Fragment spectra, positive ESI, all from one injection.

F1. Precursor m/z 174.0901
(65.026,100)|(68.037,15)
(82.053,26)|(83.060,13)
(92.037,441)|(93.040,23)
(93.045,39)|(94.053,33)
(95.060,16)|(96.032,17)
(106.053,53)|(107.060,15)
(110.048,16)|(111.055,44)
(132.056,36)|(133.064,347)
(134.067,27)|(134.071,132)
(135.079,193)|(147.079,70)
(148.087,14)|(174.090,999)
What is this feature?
Precursor loses HCN to 147.079. Low-mass fragments fit 134.071 C7H8N3+, 132.056 C7H6N3+. tR 471 s.

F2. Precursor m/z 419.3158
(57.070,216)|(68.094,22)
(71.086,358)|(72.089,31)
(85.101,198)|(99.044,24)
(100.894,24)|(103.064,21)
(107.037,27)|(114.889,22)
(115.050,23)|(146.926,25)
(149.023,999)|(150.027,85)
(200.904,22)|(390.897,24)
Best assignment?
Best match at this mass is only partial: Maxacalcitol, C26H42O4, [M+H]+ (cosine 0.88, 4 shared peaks). Candidate ion formulas, none certain: C26H43O4+ (59% of fragment height). Top candidate: [M+H]+ of C26H42O4. Assuming C26H43O4+: fragment formulas: 149.023 C8H5O3+, 85.101 C6H13+, 71.086 C5H11+, 57.070 C4H9+. tR 471 s.

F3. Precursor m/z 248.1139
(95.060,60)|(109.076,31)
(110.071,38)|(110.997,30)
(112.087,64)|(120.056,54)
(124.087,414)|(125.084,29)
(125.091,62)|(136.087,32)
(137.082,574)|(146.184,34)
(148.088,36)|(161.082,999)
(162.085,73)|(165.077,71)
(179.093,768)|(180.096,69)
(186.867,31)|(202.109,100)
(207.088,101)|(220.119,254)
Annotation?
Tentative composition C11H14N5O2+. Estimated probability 0.61. tR 472 s.
Assigned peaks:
- 220.119 C10H14N5O+ (CO lost)
- 207.088 C9H11N4O2+ (C2H3N lost)
- 202.109 C10H12N5+ (CH2O2 lost)
- 179.093 C8H11N4O+ (C3H3NO lost)
- 165.077 C7H9N4O+ (C4H5NO lost)
- 161.082 C8H9N4+ (C3H5NO2 lost)
- 137.082 C6H9N4+
- 124.087 C6H10N3+
- 120.056 C6H6N3+
- 112.087 C5H10N3+
- 95.060 C5H7N2+

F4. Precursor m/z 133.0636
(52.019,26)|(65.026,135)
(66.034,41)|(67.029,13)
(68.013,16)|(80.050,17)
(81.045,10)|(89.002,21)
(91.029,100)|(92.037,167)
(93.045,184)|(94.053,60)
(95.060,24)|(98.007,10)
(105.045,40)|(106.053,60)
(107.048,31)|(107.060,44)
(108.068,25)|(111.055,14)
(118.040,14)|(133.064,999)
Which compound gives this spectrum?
Precursor loses HCN to 106.053. Low-mass fragments fit 118.040 C6H4N3+, 105.045 C6H5N2+, 93.045 C5H5N2+, 91.029 C5H3N2+, 67.029 C3H3N2+, 66.034 C4H4N+. tR 473 s.

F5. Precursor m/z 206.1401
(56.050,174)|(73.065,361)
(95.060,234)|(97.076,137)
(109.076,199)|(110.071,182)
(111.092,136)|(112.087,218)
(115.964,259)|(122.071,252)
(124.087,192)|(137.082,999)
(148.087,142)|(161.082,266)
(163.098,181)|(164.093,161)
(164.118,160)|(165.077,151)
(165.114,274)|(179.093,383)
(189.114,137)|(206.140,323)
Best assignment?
Tentative composition C10H16N5+. Estimated probability 0.68. tR 475 s.
Assigned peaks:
- 206.140 precursor
- 189.114 C10H13N4+ (NH3 lost)
- 165.114 C8H13N4+ (C2H3N lost)
- 164.118 C9H14N3+ (CH2N2 lost)
- 164.093 C7H10N5+ (C3H6 lost)
- 163.098 C8H11N4+ (C2H5N lost)
- 161.082 C8H9N4+ (C2H7N lost)
- 148.087 C8H10N3+ (C2H6N2 lost)
- 137.082 C6H9N4+ (C4H7N lost)
- 124.087 C6H10N3+ (C4H6N2 lost)
- 122.071 C6H8N3+ (C4H8N2 lost)
- 112.087 C5H10N3+ (C5H6N2 lost)
- 111.092 C6H11N2+ (C4H5N3 lost)
- 110.071 C5H8N3+ (C5H8N2 lost)
- 109.076 C6H9N2+ (C4H7N3 lost)
- 97.076 C5H9N2+
- 95.060 C5H7N2+
- 56.050 C3H6N+

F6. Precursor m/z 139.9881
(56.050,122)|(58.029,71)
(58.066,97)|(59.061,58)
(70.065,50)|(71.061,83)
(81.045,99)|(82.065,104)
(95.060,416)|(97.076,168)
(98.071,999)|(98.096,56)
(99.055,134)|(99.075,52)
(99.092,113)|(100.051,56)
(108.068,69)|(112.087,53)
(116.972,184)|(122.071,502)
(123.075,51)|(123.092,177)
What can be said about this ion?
Unknown. tR 478 s.

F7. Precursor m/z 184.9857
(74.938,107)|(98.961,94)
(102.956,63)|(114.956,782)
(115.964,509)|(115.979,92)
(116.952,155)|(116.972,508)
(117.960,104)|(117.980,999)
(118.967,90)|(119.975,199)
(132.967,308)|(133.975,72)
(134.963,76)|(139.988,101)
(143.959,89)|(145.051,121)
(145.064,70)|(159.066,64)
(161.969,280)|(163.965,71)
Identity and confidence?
Likely inorganic or metal-containing ion. Estimated probability 0.80. tR 484 s.

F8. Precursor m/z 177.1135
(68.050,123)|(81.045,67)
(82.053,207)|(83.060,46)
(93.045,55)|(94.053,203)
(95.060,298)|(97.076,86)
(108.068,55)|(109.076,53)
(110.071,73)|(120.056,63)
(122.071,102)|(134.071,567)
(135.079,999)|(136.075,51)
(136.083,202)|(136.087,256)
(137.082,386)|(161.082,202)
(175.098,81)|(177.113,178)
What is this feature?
Ion C9H13N4+, likely [M+H]+ of C9H12N4; structure open. This scan alone may not settle the call. Estimated probability 0.83. tR 485 s.
Assigned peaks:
- 177.113 precursor
- 161.082 C8H9N4+ (CH4 lost)
- 137.082 C6H9N4+ (C3H4 lost)
- 136.087 C7H10N3+ (C2H3N lost)
- 135.079 C7H9N3+•
- 134.071 C7H8N3+ (C2H5N lost)
- 122.071 C6H8N3+ (C3H5N lost)
- 120.056 C6H6N3+ (C3H7N lost)
- 110.071 C5H8N3+ (C4H5N lost)
- 109.076 C6H9N2+ (C3H4N2 lost)
- 97.076 C5H9N2+ (C4H4N2 lost)
- 95.060 C5H7N2+ (C4H6N2 lost)
- 94.053 C5H6N2+•
- 93.045 C5H5N2+ (C4H8N2 lost)
- 83.060 C4H7N2+ (C5H6N2 lost)
- 81.045 C4H5N2+ (C5H8N2 lost)
- 68.050 C4H6N+

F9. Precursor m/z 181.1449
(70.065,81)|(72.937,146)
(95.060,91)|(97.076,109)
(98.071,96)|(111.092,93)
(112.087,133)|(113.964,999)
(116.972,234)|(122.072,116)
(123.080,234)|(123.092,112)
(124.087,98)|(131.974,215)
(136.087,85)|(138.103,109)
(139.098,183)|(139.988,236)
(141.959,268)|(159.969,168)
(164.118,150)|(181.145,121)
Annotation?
Tentative composition C9H17N4+. Another ion of the same compound would help confirm this. Some main peaks are unassigned, so the spectrum may be mixed. tR 485 s.

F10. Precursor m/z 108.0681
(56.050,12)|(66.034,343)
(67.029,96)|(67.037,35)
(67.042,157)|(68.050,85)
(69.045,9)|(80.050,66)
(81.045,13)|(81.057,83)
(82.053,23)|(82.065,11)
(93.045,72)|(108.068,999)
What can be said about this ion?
Precursor loses HCN to 81.057. Low-mass fragments fit 93.045 C5H5N2+, 80.050 C5H6N+, 68.050 C4H6N+, 67.029 C3H3N2+, 66.034 C4H4N+. tR 486 s.

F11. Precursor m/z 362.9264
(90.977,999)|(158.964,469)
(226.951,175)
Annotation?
Likely inorganic or metal-containing ion. Estimated probability 0.80. tR 490 s.

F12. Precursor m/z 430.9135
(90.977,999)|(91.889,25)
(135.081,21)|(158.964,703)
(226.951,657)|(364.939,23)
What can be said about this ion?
Reads as salt cluster ion (C6H6O12Na7+). Estimated probability 0.84. tR 490 s.

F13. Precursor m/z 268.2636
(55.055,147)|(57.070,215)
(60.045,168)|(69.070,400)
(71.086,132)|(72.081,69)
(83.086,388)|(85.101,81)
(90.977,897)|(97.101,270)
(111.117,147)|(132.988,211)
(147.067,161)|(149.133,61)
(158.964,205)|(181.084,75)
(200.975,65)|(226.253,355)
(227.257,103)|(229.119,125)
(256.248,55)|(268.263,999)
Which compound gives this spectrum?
Tentative composition C17H34NO+. Estimated probability 0.80. tR 491 s.
Candidates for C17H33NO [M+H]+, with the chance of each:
- N-[(E)-pentadec-2-enyl]acetamide, CCCCCCCCCCCCC=CCNC(C)=O (0.20)
- other (0.80)
Assigned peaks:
- 268.263 precursor
- 226.253 C15H32N+ (C2H2O lost)
- 111.117 C8H15+
- 97.101 C7H13+
- 85.101 C6H13+
- 83.086 C6H11+
- 72.081 C4H10N+
- 71.086 C5H11+
- 69.070 C5H9+
- 60.045 C2H6NO+
- 57.070 C4H9+
- 55.055 C4H7+

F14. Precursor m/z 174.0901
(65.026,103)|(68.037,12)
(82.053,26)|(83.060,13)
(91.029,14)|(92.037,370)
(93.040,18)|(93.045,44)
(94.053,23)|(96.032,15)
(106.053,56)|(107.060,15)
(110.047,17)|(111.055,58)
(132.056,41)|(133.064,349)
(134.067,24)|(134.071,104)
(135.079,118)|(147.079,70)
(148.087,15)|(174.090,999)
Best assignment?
Precursor loses HCN to 147.079. Low-mass fragments fit 134.071 C7H8N3+, 132.056 C7H6N3+. tR 492 s.

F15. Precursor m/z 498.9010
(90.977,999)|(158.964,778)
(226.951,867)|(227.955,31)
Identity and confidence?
Reads as salt cluster ion (C7H3O10F6Na6+). Estimated probability 0.96. tR 493 s.

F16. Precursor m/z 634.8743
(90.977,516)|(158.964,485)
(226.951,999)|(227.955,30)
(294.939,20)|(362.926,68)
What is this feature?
Likely inorganic or metal-containing ion. Estimated probability 0.80. tR 494 s.

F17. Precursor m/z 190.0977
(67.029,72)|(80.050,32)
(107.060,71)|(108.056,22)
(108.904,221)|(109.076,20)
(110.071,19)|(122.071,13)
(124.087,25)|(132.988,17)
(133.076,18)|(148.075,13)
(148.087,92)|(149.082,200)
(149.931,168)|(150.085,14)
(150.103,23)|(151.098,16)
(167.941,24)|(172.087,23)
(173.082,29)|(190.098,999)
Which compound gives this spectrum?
Tentative composition C10H12N3O+. The call may need more than this one scan. tR 495 s.

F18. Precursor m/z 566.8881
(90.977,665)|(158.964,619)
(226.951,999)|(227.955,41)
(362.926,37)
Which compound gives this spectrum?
Likely inorganic or metal-containing ion. Estimated probability 0.80. tR 496 s.

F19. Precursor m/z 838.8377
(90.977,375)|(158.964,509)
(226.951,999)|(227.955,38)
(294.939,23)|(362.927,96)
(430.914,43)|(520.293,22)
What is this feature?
Reads as salt cluster ion (C12H12O24Na13+). This scan alone may not settle the call. Estimated probability 0.77. tR 496 s.

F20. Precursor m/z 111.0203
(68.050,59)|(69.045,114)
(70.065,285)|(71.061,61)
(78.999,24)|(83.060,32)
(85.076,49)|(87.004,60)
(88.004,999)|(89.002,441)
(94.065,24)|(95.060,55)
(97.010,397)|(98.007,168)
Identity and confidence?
Unassigned. tR 496 s.

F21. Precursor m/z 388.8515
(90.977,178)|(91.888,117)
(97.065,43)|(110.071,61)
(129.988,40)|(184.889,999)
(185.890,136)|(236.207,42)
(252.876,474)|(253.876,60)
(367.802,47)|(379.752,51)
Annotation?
Likely inorganic or metal-containing ion. Estimated probability 0.80. tR 497 s.

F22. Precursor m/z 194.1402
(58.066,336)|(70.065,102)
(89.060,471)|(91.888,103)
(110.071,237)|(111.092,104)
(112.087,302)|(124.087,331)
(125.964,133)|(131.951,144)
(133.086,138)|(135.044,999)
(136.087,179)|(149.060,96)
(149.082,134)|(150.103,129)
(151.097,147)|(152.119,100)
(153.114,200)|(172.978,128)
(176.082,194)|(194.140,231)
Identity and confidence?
Ion formula C9H16N5+; adduct and structure open. This scan alone may not settle the call. tR 498 s.

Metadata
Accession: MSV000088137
